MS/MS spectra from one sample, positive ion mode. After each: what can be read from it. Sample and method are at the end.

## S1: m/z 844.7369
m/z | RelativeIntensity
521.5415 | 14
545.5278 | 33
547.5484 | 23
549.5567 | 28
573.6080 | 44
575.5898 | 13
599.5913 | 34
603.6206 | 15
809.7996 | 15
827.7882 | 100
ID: Ion formula probably C53H98NO6+. Retention time: 69.1 min.

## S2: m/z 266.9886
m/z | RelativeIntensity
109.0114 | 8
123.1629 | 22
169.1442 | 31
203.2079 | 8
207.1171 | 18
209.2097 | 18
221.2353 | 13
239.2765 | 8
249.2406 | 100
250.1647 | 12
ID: Likely inorganic or metal-containing ion. This scan alone may not settle the call. Estimated probability 0.78. Retention time: 69.1 min.

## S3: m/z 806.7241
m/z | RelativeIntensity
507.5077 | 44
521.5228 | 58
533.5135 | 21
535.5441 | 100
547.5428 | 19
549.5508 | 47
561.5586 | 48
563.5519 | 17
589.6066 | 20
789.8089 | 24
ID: Ion formula probably C50H96NO6+. This scan alone may not settle the call. Retention time: 69.2 min.

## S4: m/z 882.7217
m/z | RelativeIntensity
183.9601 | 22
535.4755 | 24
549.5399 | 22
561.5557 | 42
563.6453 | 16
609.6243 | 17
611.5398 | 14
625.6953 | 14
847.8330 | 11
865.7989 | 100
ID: Ion formula probably C52H99NO7P+. The selected precursor is its M+2 isotope peak. Retention time: 69.3 min.

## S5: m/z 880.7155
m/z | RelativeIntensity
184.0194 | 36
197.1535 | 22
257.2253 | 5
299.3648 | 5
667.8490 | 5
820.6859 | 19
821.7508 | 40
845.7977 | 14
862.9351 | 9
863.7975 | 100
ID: Ion formula probably C52H99NO7P+. This scan alone may not settle the call. Some main peaks are unassigned, so the spectrum may be mixed. Retention time: 69.4 min.

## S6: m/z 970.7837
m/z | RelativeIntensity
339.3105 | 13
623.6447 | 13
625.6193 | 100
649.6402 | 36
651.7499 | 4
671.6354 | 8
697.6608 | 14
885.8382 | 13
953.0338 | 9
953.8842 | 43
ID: Ion formula probably C63H104NO6+. Retention time: 69.5 min.

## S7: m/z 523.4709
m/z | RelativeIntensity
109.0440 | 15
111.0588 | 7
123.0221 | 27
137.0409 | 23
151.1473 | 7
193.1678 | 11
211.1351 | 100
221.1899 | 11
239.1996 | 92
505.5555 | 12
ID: Ion formula C33H63O4+; adduct and structure open. This scan alone may not settle the call. Retention time: 69.5 min.

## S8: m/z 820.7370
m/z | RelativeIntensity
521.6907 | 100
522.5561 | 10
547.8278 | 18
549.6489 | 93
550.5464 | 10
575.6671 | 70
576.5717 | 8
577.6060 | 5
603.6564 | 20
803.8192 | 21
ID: Ion formula C51H98NO6+; adduct and structure open. This scan alone may not settle the call. Retention time: 69.6 min.

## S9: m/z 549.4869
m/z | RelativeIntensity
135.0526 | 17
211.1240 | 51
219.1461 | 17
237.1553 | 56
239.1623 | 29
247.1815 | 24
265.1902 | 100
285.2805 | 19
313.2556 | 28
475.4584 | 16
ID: Ion formula C35H65O4+; adduct and structure open. This scan alone may not settle the call. Some main peaks are unassigned, so the spectrum may be mixed. Retention time: 69.6 min.

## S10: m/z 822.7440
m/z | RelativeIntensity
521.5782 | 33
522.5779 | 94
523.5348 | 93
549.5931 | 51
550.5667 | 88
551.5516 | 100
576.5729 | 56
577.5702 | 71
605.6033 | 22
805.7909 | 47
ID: Ion formula probably C51H98NO6+. The selected precursor is its M+2 isotope peak. Retention time: 69.6 min.

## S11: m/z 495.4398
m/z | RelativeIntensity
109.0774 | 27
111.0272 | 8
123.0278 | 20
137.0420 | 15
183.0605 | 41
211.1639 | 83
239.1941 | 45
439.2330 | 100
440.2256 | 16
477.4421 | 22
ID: Ion formula C31H59O4+; adduct and structure open. This scan alone may not settle the call. Some main peaks are unassigned, so the spectrum may be mixed. Retention time: 69.6 min.

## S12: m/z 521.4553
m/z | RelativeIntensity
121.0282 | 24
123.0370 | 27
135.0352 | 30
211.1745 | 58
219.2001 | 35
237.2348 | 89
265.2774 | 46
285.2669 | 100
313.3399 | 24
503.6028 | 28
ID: Ion formula C33H61O4+; adduct and structure open. This scan alone may not settle the call. Some main peaks are unassigned, so the spectrum may be mixed. Retention time: 69.7 min.

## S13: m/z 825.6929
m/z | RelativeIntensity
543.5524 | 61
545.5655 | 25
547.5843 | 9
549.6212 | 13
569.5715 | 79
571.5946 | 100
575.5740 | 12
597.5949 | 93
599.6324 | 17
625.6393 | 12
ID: Ion formula C51H94NaO6+; adduct and structure open. This scan alone may not settle the call. Retention time: 69.8 min.

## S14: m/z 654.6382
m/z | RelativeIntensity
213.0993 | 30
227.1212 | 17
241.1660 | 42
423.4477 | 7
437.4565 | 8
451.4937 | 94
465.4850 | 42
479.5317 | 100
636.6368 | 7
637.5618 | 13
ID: Ion formula probably C41H84NO4+. This scan alone may not settle the call. Retention time: 69.8 min.

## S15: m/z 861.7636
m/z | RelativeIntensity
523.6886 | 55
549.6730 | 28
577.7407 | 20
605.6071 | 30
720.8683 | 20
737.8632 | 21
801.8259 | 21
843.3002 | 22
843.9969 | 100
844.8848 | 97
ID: Ion formula probably C53H101N2O6+. This ion alone may not settle the call. Retention time: 69.8 min.

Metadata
Sample origin: Homo sapiens
MS platform: LTQ Orbitrap Velos
Sample metadata: treatment: MERS-CoV expressing RFP infection; time: 12 hours; material: Calu-3 2B4 cells; method: lipidomics, positive mode
Title: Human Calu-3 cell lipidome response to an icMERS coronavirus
